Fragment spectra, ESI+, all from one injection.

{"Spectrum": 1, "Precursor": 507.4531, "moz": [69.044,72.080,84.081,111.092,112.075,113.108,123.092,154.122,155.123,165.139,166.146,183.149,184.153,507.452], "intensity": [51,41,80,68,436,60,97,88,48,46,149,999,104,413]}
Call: Tentative formulas, best first: C31H59N2O3+, score 0.51. If right, neutral C31H58N2O3, [M+H]+. If C31H59N2O3+: fragments: 183.149 C10H19N2O+, 165.139 C10H17N2+, 154.122 C9H16NO+, 123.092 C7H11N2+, 113.108 C6H13N2+, 112.075 C6H10NO+, 111.092 C6H11N2+, 84.081 C5H10N+, 72.080 C4H10N+, 69.044 C3H5N2+. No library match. Eluted at 1212 s.

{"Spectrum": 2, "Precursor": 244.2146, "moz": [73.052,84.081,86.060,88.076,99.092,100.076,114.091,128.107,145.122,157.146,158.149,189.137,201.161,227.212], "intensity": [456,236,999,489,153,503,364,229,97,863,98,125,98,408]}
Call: Small ions: 99.092 C5H11N2+. No formula scored well. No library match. Eluted at 1259 s.

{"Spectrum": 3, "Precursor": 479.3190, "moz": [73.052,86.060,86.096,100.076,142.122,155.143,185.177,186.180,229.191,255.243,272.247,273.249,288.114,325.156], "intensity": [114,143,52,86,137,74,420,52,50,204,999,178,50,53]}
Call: Small ions: 100.076 C5H10NO+, 86.096 C5H12N+, 86.060 C4H8NO+. No formula scored well. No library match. Eluted at 1172 s.

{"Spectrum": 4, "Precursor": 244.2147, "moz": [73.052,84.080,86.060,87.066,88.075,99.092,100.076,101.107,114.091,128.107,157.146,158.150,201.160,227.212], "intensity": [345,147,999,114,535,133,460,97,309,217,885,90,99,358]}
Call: Small ions: 101.107 C5H13N2+, 99.092 C5H11N2+. No formula scored well. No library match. Eluted at 1288 s.

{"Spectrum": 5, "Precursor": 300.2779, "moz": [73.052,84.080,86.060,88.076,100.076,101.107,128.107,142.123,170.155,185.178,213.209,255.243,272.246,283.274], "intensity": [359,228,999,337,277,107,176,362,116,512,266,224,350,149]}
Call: Precursor loses C2H4 to 272.246. Small ions: 100.076 C5H10NO+, 88.076 C4H10NO+, 86.060 C4H8NO+, 84.080 C5H10N+. No formula scored well. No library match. Eluted at 1193 s.

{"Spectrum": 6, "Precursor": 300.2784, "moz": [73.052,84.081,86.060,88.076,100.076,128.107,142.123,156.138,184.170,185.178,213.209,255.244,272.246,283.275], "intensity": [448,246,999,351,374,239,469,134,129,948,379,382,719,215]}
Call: Precursor loses C2H4 to 272.246. Small ions: 100.076 C5H10NO+, 88.076 C4H10NO+, 86.060 C4H8NO+, 84.081 C5H10N+. No formula scored well. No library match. Eluted at 1156 s.

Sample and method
Organism: Burkholderia cenocepacia
Acquired on: impact II
Preparation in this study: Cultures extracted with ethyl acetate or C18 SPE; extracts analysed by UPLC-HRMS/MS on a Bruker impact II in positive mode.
Method: positive mode, impact II
Strain: K56-2
Medium: M9 minimal medium
Genotype: wild type
Extract: ethyl acetate
Title: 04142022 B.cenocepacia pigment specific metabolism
